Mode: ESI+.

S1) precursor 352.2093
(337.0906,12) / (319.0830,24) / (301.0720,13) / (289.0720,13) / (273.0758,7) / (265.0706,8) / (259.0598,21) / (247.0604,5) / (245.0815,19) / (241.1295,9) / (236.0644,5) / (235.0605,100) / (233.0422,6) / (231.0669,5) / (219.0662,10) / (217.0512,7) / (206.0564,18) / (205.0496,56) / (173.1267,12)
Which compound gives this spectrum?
Best ion formula, uncertain: C17H31NNaO5+. This ion alone may not settle the call. Much of the strong signal is not assigned to this ion. Retention 3.0 min.

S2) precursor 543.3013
(543.3010,14) [C24H47O13+ (precursor)] / (305.1586,12) [C14H25O7+] / (287.1512,11) [C14H23O6+] / (243.1241,6) [C12H19O5+] / (239.1497,8) [C10H23O6+] / (219.1250,6) [C10H19O5+] / (199.0969,11) [C10H15O4+] / (195.1229,12) [C8H19O5+] / (177.1111,39) [C8H17O4+] / (175.0970,13) [C8H15O4+] / (173.0809,11) [C8H13O4+] / (157.0864,5) [C8H13O3+] / (156.0728,9) / (155.0708,50) [C8H11O3+] / (151.0958,7) [C6H15O4+] / (137.0601,10) [C8H9O2+] / (134.0901,6) / (133.0860,100) [C6H13O3+] / (131.0685,18) [C6H11O3+] / (129.0559,19) [C6H9O3+] / (125.0605,17) [C7H9O2+] / (111.0443,48) [C6H7O2+] / (99.0435,25) [C5H7O2+] / (90.0631,7) / (89.0598,72) [C4H9O2+] / (87.0442,38) [C4H7O2+] / (83.0503,8) [C5H7O+] / (69.0362,6)
What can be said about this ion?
Likely formula C24H46O13 ([M+H]+, ion C24H47O13+). (p = 0.89). Retention 3.6 min.
Structure candidates for C24H46O13 [M+H]+, most likely first: OCCOCCOCCOCCOCCOC1COC2C(OCCOCCOCCOCCO)COC12 (in silico) 9%; O=C(O)CCCCC(=O)OCCOCCOCCOCCOCCOCCOCCOCCOCCO 4%; none of these 87%

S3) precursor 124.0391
(124.0391,100) [C6H6NO2+ (precursor)] / (122.0227,5) / (97.0491,7) / (96.0439,45) [C5H6NO+ loss of CO] / (81.0516,4) / (80.0493,81) [C5H6N+ loss of CO2] / (79.0403,7) / (78.0340,39) [C5H4N+ loss of CH2O2]
Identity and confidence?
[M+H]+ of C6H5NO2, probably nicotinic acid, O=C(O)c1cccnc1. Likely class: Pyridines and derivatives. (p = 0.89). Retention 0.3 min.
Structure candidates for C6H5NO2 [M+H]+, most likely first: nicotinic acid, O=C(O)c1cccnc1 89%; none of these 11%

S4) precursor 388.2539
(371.2268,15) [C16H35O9+ loss of NH3] / (244.1299,18) / (210.1606,13) / (209.1543,81) [C13H21O2+] / (207.1394,9) [C13H19O2+] / (207.0670,9) / (191.1430,29) [C13H19O+] / (189.1266,8) [C13H17O+] / (183.1492,9) / (177.1118,26) [C8H17O4+ from *CCOCCOCCOCCO] / (154.0988,12) / (153.0911,26) [C9H13O2+] / (151.1115,16) [C10H15O+] / (150.1002,9) / (149.1328,12) [C11H17+] / (149.0960,73) [C10H13O+] / (147.0760,20) / (134.0906,8) / (133.0858,100) [C6H13O3+ from *CCOCCOCCO] / (130.0501,12) / (129.1038,11) / (125.0953,49) [C8H13O+] / (123.0805,15) [C8H11O+] / (121.0990,9) / (107.0867,9) [C8H11+] / (95.0845,18) [C7H11+] / (89.0594,91) [C4H9O2+ from *CCOCCO] / (84.0788,15)
Best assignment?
[M+NH4]+ of C16H34O9, probably Octaethylene glycol, OCCOCCOCCOCCOCCOCCOCCOCCO. (p = 0.75). Retention 3.3 min.
Structure candidates for C16H34O9 [M+NH4]+, most likely first: Octaethylene glycol, OCCOCCOCCOCCOCCOCCOCCOCCO 75%; none of these 25%

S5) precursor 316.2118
(316.2131,21) [C16H30NO5+ (precursor)] / (314.1378,12) / (299.1149,8) / (298.1070,14) / (151.0773,4) / (128.1078,15) [C7H14NO+] / (124.1193,5) / (123.1165,37) [C9H15+] / (115.0384,17) [C5H7O3+] / (102.0912,100) [C5H12NO+] / (95.0867,6) [C7H11+] / (81.0704,15) [C6H9+]
What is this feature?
Likely formula C16H29NO5 ([M+H]+, ion C16H30NO5+). Likely class: Fatty Acyls. (p = 0.88). Retention 3.1 min.
Structure candidates for C16H29NO5 [M+H]+, most likely first: COC(=O)CCC(=O)OCCN1C(C)(C)CC(O)CC1(C)C 11%; CC1(C)CC(OC(=O)CCCC(=O)O)CC(C)(C)N1CCO (in silico) 3%; COC(=O)CCC(=O)OC1CC(C)(C)N(CCO)C(C)(C)C1 (in silico) 3%; none of these 83%

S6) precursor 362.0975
(279.0380,10) / (261.0281,7) / (219.0174,8) / (203.0525,100) [C6H12NaO6+] / (200.0441,7) [C8H7N3NaO2+] / (191.0396,9) / (189.0075,7) / (185.0425,27) / (177.0069,5) / (158.9970,4) / (155.0277,6) / (145.0485,10) / (127.0383,19) / (97.0280,7) [C5H5O2+] / (85.0286,8) [C4H5O2+]
What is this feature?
Best ion formula, uncertain: C14H17N3NaO7+. This ion alone may not settle the call. (p = 0.68). Retention 0.4 min.

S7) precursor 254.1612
(254.1618,11) [C11H20N5O2+ (precursor)] / (196.1161,9) / (195.1129,100) [C10H15N2O2+ loss of CH5N3] / (194.1295,4) [C10H16N3O+ loss of CH4N2O] / (167.1181,23) [C9H15N2O+ loss of C2H5N3O] / (125.0710,21) [C6H9N2O+] / (98.0597,9) [C5H8NO+]
Which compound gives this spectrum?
Tentatively Verpacamide A, NC(N)=NCCCC1NC(=O)C2CCCN2C1=O or a related isomer (C11H19N5O2, [M+H]+). Likely class: Carboxylic acids and derivatives. (p = 0.68). Retention 0.4 min.
Structure candidates for C11H19N5O2 [M+H]+, most likely first: Verpacamide A, NC(N)=NCCCC1NC(=O)C2CCCN2C1=O 68%; none of these 32%

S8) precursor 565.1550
(529.1355,36) [C26H25O12+ loss of 2 H2O] / (512.1226,20) / (511.1242,46) [C26H23O11+ loss of 3 H2O] / (499.1234,33) [C25H23O11+ loss of CH6O3] / (493.1158,25) [C26H21O10+ loss of H8O4] / (481.1147,35) [C25H21O10+ loss of CH8O4] / (475.1010,16) [C26H19O9+ loss of H10O5] / (463.1003,15) [C25H19O9+] / (457.1043,14) / (445.0918,19) [C25H17O8+] / (433.0959,29) / (428.1092,30) / (427.1015,61) [C22H19O9+] / (421.0935,21) / (410.0947,25) / (409.0904,100) / (403.0828,16) / (391.0804,71) / (380.0870,20) / (379.0805,79) / (363.0826,16) / (361.0673,22) / (355.0782,25) [C19H15O7+] / (349.0699,33) / (337.0709,38) [C19H13O6+] / (325.0703,55) [C18H13O6+] / (307.0618,18) [C18H11O5+] / (295.0568,24)
What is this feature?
The ion is C26H29O14+. Likely class: Flavonoids. (p = 1.00). Retention 3.4 min.

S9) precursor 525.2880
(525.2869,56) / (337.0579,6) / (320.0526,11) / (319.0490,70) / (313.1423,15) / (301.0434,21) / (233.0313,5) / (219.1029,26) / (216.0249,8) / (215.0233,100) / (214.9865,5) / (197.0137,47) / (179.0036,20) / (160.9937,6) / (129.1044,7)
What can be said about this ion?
The ion is C22H46NaO12+. This ion alone may not settle the call. Retention 3.7 min.

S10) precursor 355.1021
(355.1007,7) [C16H19O9+ (precursor)] / (337.0914,13) [C16H17O8+ loss of H2O] / (319.0810,25) [C16H15O7+ loss of 2 H2O] / (301.0697,10) [C16H13O6+ loss of 3 H2O] / (289.0706,11) [C15H13O6+ loss of CH6O3] / (273.0748,9) [C15H13O5+ loss of CH6O4] / (265.0703,10) [C13H13O6+ loss of C3H6O3] / (259.0602,19) [C14H11O5+ loss of C2H8O4] / (247.0594,4) [C13H11O5+] / (245.0809,16) [C14H13O4+] / (236.0636,13) / (235.0600,100) [C12H11O5+] / (233.0450,6) [C12H9O5+] / (219.0650,13) [C12H11O4+] / (217.0491,7) [C12H9O4+] / (206.0549,23) / (205.0491,55) [C11H9O4+]
Best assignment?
Tentatively Biflorin, Cc1cc(=O)c2c(O)c(C3OC(CO)C(O)C(O)C3O)c(O)cc2o1 or a related isomer (C16H18O9, [M+H]+). (p = 0.52). Retention 3.0 min.
Structure candidates for C16H18O9 [M+H]+, most likely first: Biflorin, Cc1cc(=O)c2c(O)c(C3OC(CO)C(O)C(O)C3O)c(O)cc2o1 37%; Isobiflorin, Cc1cc(=O)c2c(O)cc(O)c(C3OC(CO)C(O)C(O)C3O)c2o1 21%; none of these 42%

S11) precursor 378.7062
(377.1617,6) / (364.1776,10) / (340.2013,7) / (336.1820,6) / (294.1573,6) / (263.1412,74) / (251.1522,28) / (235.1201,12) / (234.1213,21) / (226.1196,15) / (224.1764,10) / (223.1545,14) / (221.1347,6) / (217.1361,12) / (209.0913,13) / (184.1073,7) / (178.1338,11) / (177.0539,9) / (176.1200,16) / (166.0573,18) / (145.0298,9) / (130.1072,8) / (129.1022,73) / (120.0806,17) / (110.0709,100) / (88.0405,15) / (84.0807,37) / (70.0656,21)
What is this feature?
Small ions: 88.0405 C3H6NO2+, 84.0807 C5H10N+, 70.0656 C4H8N+. Formula: undetermined. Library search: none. Retention 3.2 min.

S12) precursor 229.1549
(229.1552,100) [C11H21N2O3+ (precursor)] / (185.1115,6) / (184.1075,17) / (177.0064,6) / (167.0713,6) / (159.0750,8) [C6H11N2O3+ loss of C5H10] / (158.9971,8) / (146.9971,8) / (143.0902,10) / (142.0863,94) [C7H12NO2+ loss of C4H9NO] / (141.0646,5) [C6H9N2O2+ loss of C5H12O] / (139.0856,7) [C7H11N2O+ loss of C4H10O2] / (138.1009,5) / (129.1018,5) [C6H13N2O+] / (128.9846,8) / (124.0757,11) [C7H10NO+] / (116.9838,9) / (116.0696,7) [C5H10NO2+] / (114.0913,4) [C6H12NO+] / (114.0548,16) [C5H8NO2+] / (113.0709,4) [C5H9N2O+] / (111.0570,4) [C5H7N2O+] / (110.9759,10) / (98.9746,19) / (96.0791,6) [C6H10N+] / (90.0556,4) [C3H8NO2+] / (71.0491,4) [C4H7O+] / (70.0658,20) [C4H8N+]
Identity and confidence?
[M]+ of C11H21N2O3; best candidate, uncertain: Tmap, CC(C(=O)N1CCCC1C(=O)[O-])[N+](C)(C)C. A better scan would help confirm this. (p = 0.63). Retention 0.4 min.
Structure candidates for C11H20N2O3 [M]+, most likely first: Tmap, CC(C(=O)N1CCCC1C(=O)[O-])[N+](C)(C)C 63%; none of these 37%

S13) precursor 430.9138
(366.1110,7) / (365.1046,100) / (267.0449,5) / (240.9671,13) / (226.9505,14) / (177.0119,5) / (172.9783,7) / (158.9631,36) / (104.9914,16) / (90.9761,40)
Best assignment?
Likely salt cluster ion: C6O6F9Na4+. (p = 0.81). Retention 0.2 min.

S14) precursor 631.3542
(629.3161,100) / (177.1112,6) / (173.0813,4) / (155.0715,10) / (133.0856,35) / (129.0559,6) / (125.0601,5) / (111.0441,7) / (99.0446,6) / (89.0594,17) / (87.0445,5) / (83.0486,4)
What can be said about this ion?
Likely formula C28H54O15 ([M+H]+, ion C28H55O15+). Much of the strong signal is not assigned to this ion. Retention 3.7 min.

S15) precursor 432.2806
(415.2527,16) [C18H39O10+ loss of NH3] / (221.1380,5) [C10H21O5+ from *CCOCCOCCOCCOCCO] / (177.1120,39) [C8H17O4+ from *CCOCCOCCOCCO] / (134.0883,4) / (133.0855,100) [C6H13O3+ from *CCOCCOCCO] / (90.0620,4) / (89.0594,84) [C4H9O2+ from *CCOCCO] / (87.0445,5) [C4H7O2+]
Which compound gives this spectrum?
[M+NH4]+ of C18H38O10, probably Nonaethylene glycol, OCCOCCOCCOCCOCCOCCOCCOCCOCCO. Likely class: Organooxygen compounds. (p = 0.87). Retention 3.3 min.
Structure candidates for C18H38O10 [M+NH4]+, most likely first: Nonaethylene glycol, OCCOCCOCCOCCOCCOCCOCCOCCOCCO 87%; none of these 13%

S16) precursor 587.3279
(587.3266,18) [C26H51O14+ (precursor)] / (558.0156,11) / (331.1723,8) / (305.1603,6) [C14H25O7+] / (287.1473,10) [C14H23O6+] / (261.1323,5) [C12H21O6+] / (243.1224,8) [C12H19O5+] / (239.1482,7) [C10H23O6+] / (221.1407,7) [C10H21O5+] / (199.0974,9) [C10H15O4+] / (195.1239,7) [C8H19O5+] / (177.1127,27) [C8H17O4+] / (175.0946,8) [C8H15O4+] / (173.0810,14) [C8H13O4+] / (156.0734,6) / (155.0706,43) [C8H11O3+] / (151.0969,5) [C6H15O4+] / (137.0584,7) [C8H9O2+] / (134.0898,9) / (133.0856,100) [C6H13O3+] / (131.0702,13) [C6H11O3+] / (129.0544,10) [C6H9O3+] / (125.0591,10) [C7H9O2+] / (111.0434,31) [C6H7O2+] / (99.0439,29) [C5H7O2+] / (89.0597,60) [C4H9O2+] / (87.0437,29) [C4H7O2+] / (83.0493,5) [C5H7O+]
Annotation?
Likely formula C26H50O14 ([M+H]+, ion C26H51O14+). (p = 0.70). Retention 3.7 min.

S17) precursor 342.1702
(342.1711,46) [C20H24NO4+ (precursor)] / (299.1272,14) [C18H19O4+ loss of C2H5N] / (298.1154,19) / (297.1117,100) [C18H17O4+ loss of C2H7N] / (284.1046,6) / (283.0917,7) / (282.0884,37) / (267.0979,5) / (266.0905,22) / (265.0862,97) [C17H13O3+ loss of C3H11NO] / (238.0952,4) / (237.0915,29) [C16H13O2+] / (236.0805,5) / (235.0761,5) / (233.0585,5) / (222.0680,13) / (219.0789,10) / (209.0966,9) [C15H13O+] / (207.0803,4) [C15H11O+] / (191.0873,6) [C15H11+] / (178.0577,6) / (177.0547,6) [C10H9O3+]
Annotation?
The ion is C20H24NO4+. Likely class: Aporphines. (p = 1.00). Retention 3.3 min.
Structure candidates for C20H23NO4 [M+H]+, most likely first: Magnoflorine, COc1cc2c3c(c1[O-])-c1c(ccc(OC)c1O)CC3[N+](C)(C)CC2 30%; none of these 70%

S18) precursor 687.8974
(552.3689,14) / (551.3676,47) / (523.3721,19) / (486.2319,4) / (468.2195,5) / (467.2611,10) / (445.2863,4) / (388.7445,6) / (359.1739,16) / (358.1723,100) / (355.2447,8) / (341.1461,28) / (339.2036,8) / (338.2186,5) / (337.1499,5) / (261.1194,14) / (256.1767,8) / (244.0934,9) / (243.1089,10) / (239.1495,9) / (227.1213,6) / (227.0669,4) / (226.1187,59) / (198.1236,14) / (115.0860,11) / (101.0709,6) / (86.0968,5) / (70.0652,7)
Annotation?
Small ions: 115.0860 C5H11N2O+, 101.0709 C4H9N2O+, 70.0652 C4H8N+. Formula: undetermined. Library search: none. Retention 3.7 min.

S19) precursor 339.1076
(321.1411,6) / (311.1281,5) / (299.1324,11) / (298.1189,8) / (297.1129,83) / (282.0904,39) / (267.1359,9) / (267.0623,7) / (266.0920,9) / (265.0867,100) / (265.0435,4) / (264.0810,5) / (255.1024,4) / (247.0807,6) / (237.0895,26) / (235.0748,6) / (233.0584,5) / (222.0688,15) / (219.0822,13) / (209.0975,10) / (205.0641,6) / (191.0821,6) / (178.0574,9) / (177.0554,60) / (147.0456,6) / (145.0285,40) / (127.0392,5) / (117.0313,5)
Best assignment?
The ion is C16H19O8+. A better scan would help confirm this. Much of the strong signal is not assigned to this ion. Retention 3.3 min.

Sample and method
Source given for the study: food metagenome
Instrument: maXis
Preparation in this study: Foods extracted in ethanol; C18 reversed-phase UHPLC on a Bruker maXis Impact, positive polarity LC-MS/MS.
Sample: method: C18 RP-UHPLC, positive mode, maXis Impact; extract: ethanol; dose: 10x dilution; material: food
Dataset: FOOD Project - Plate 1
